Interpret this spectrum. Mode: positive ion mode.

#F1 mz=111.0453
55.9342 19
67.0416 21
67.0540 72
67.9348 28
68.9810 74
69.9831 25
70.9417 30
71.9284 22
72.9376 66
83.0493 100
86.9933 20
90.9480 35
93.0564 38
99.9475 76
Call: Tentative composition C6H7O2+. Possibly formed in the source. Much of the strong signal is not assigned to this ion. RT = 1440 s

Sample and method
MS platform: maXis
Study design: Paired omics dataset of Pseudomonas, Streptomyces and Nocardia strains grown in different media, with medium controls and blanks. Metabolites were profiled by LC-MS for molecular networking.
Preparation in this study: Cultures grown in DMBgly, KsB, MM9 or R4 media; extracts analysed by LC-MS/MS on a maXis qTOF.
Medium: MM9
Run type: medium control
Project: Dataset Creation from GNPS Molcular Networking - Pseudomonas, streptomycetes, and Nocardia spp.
